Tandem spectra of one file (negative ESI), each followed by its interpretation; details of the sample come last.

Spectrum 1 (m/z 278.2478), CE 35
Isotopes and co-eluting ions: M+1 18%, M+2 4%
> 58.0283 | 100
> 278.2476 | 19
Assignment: Ion formula probably C18H32NO-. Some main peaks are unassigned, so the spectrum may be mixed. tR 1.8 min.

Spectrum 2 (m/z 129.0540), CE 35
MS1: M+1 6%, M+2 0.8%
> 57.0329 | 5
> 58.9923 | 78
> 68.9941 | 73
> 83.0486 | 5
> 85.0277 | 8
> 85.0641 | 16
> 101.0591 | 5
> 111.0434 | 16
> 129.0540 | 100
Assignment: Precursor loses H2O to 111.0434, CO2 to 85.0641. No confident formula. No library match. tR 2.5 min.

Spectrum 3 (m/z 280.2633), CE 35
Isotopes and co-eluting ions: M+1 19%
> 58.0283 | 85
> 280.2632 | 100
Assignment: Ion formula C18H34NO-; adduct and structure open. tR 1.9 min.

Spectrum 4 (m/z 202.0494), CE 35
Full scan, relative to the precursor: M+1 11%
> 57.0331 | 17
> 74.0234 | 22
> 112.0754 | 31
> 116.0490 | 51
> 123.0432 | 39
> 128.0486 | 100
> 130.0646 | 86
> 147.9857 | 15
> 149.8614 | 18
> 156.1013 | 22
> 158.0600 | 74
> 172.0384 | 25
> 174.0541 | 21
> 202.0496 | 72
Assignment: [M-H]- of C11H9NO3; best candidate, uncertain: Indole-3-pyrubate, O=C(O)C(=O)Cc1c[nH]c2ccccc12. tR 2.8 min.

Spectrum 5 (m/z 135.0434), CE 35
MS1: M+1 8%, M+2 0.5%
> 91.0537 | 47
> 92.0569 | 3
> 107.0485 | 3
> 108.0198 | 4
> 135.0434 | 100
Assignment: Precursor loses CO2 to 91.0537. Small ions: 108.0198 C4H2N3O-. No confident formula. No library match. tR 2.2 min.

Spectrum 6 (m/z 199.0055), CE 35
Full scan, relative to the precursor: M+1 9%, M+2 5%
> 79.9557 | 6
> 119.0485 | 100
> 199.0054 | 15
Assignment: Ion formula C8H7O4S-; adduct and structure open. A better scan would help confirm this. Some main peaks are unassigned, so the spectrum may be mixed. tR 1.9 min.

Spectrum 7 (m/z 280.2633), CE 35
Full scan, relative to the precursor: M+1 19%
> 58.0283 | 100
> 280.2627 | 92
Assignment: Ion formula C18H34NO-; adduct and structure open. tR 2.7 min.

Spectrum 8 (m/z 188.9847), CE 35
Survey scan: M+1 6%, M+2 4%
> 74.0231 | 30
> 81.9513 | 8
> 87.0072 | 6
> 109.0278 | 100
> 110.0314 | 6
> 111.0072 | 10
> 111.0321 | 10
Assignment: Ion formula C6H5O5S-; adduct and structure open. A better scan would help confirm this. Some main peaks are unassigned, so the spectrum may be mixed. tR 2.5 min.

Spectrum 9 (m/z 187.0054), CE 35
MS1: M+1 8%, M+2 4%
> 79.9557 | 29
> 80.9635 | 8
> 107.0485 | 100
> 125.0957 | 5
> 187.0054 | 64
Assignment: Ion formula probably C7H7O4S-. The call may need more than this one scan. Some main peaks are unassigned, so the spectrum may be mixed. tR 2.4 min.

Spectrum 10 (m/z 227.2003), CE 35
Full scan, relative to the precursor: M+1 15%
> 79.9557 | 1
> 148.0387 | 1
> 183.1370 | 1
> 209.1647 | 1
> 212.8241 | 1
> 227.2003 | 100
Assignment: Ion formula probably C14H27O2-. A better scan would help confirm this. tR 2.8 min.

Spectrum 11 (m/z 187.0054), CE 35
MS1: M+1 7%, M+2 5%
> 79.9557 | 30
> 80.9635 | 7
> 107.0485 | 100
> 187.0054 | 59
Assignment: Ion formula probably C7H7O4S-. The call may need more than this one scan. Some main peaks are unassigned, so the spectrum may be mixed. tR 1.9 min.

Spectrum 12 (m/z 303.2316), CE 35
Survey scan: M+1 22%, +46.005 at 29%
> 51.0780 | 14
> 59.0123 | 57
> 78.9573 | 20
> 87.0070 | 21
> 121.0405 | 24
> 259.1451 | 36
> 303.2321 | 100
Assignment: Ion formula probably C20H31O2-. A better scan would help confirm this. Some main peaks are unassigned, so the spectrum may be mixed. tR 2.2 min.

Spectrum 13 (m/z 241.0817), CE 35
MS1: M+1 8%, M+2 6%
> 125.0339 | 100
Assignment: Likely Thymidine, Cc1cn(C2CC(O)C(CO)O2)c(=O)[nH]c1=O (C10H14N2O5, [M-H]-). tR 2.5 min.

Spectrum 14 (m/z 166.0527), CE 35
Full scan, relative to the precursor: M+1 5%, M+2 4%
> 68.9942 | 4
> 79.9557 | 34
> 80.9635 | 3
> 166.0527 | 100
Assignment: Likely inorganic or metal-containing ion. A better scan would help confirm this. tR 2.6 min.

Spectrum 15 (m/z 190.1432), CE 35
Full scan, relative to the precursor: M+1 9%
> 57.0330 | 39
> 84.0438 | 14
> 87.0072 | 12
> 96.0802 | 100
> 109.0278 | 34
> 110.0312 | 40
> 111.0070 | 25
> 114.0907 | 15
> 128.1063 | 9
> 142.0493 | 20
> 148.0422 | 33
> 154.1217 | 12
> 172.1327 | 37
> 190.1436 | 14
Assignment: Ion formula C9H20NO3-; adduct and structure open. A better scan would help confirm this. Some main peaks are unassigned, so the spectrum may be mixed. tR 2.4 min.

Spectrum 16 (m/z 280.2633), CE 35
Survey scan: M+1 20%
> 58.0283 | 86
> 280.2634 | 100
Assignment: C18H34NO-; most likely C18H35NO as [M-H]-. No structure assigned. tR 2.3 min.

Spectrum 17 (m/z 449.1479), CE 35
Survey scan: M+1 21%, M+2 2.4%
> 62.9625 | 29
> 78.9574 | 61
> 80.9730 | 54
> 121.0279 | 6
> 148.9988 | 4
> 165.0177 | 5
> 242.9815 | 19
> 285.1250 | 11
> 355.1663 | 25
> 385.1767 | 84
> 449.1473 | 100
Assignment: C19H31O8P2-; most likely C19H32O8P2 as [M-H]-. No structure assigned. tR 2.0 min.

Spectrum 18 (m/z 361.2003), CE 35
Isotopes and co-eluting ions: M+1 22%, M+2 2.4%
> 109.0642 | 3
> 189.0904 | 8
> 241.1587 | 1 = C17H21O-
> 271.1689 | 4 = C18H23O2-
> 297.1842 | 2 = C20H25O2-
> 315.1953 | 4 = C20H27O3-
> 361.2004 | 100 = precursor
Assignment: Ion formula C21H29O5-; adduct and structure open. tR 1.8 min.

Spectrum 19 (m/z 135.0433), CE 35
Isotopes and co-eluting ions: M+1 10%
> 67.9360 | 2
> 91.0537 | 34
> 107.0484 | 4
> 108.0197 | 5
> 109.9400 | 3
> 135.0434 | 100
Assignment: Precursor loses CO to 107.0484, CO2 to 91.0537. Small ions: 108.0197 C4H2N3O-. No confident formula. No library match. tR 1.7 min.

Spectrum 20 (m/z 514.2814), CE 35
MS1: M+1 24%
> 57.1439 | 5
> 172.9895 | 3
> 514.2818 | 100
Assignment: Ion formula probably C26H44NO7S-. A better scan would help confirm this. tR 2.2 min.

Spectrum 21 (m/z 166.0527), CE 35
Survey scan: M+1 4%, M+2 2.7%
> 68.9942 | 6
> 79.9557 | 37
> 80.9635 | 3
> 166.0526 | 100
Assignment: Likely inorganic or metal-containing ion. A better scan would help confirm this. tR 2.2 min.

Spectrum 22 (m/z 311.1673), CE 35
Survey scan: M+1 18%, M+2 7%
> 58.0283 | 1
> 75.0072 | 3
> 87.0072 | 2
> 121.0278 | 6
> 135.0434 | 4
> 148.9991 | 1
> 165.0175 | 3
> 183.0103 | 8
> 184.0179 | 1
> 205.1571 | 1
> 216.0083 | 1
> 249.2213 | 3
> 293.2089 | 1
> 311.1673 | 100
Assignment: Ion formula probably C17H27O3S-. A better scan would help confirm this. tR 2.0 min.

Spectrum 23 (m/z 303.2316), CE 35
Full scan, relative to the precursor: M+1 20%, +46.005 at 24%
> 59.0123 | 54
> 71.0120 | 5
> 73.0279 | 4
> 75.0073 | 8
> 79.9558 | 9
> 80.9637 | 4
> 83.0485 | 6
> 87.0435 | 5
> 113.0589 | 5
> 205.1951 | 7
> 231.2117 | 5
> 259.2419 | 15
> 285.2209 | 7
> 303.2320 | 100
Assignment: Ion formula C20H31O2-; adduct and structure open. tR 1.9 min.

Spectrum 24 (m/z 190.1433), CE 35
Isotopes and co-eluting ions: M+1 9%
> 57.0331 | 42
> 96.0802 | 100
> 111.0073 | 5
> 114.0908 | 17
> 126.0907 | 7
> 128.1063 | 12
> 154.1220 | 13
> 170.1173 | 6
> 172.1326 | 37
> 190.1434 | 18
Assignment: Ion formula C9H20NO3-; adduct and structure open. tR 2.0 min.

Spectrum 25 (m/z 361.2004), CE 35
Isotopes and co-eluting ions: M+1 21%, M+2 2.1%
> 62.9626 | 1
> 73.0280 | 1
> 109.0643 | 2
> 172.9894 | 1
> 189.0904 | 8
> 241.1579 | 1
> 271.1690 | 3 = C18H23O2-
> 297.1846 | 2 = C20H25O2-
> 299.1642 | 1 = C19H23O3-
> 315.1953 | 5 = C20H27O3-
> 317.1740 | 3 = C19H25O4-
> 343.1900 | 1 = C21H27O4-
> 361.2006 | 100 = precursor
Assignment: Ion formula C21H29O5-; adduct and structure open. Likely class: Steroids and steroid derivatives. tR 2.3 min.

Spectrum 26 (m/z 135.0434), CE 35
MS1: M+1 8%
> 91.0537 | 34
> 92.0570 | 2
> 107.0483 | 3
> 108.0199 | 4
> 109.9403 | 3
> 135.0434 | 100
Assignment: Precursor loses CO to 107.0483, CO2 to 91.0537. Small ions: 108.0199 C4H2N3O-. No confident formula. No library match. tR 2.6 min.

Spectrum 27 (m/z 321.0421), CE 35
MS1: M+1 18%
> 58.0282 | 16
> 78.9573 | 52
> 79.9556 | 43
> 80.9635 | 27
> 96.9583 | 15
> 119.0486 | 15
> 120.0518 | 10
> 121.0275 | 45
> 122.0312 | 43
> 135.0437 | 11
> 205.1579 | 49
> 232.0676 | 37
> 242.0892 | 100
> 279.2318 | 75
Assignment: C15H13O6S-; most likely C15H14O6S as [M-H]-. No structure assigned. Some main peaks are unassigned, so the spectrum may be mixed. tR 2.0 min.

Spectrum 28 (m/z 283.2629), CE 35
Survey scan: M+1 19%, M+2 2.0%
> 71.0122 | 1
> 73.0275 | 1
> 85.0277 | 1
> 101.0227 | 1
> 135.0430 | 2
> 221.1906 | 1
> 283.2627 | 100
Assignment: Ion formula C18H35O2-; adduct and structure open. tR 2.6 min.

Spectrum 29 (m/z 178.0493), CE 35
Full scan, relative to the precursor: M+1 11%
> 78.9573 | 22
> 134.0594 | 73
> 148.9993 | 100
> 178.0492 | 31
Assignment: Ion formula probably C9H8NO3-. The call may need more than this one scan. Some main peaks are unassigned, so the spectrum may be mixed. tR 2.3 min.

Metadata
Source: Mus musculus
MS platform: Thermo Q Exactive Orbitrap
Sample: treatment: 13C-glucose infusion of dam for 3 hours; material: maternal serum; time: embryonic day 18; genotype: wild type dam; health: normal pregnancy (euglycemic)
Study: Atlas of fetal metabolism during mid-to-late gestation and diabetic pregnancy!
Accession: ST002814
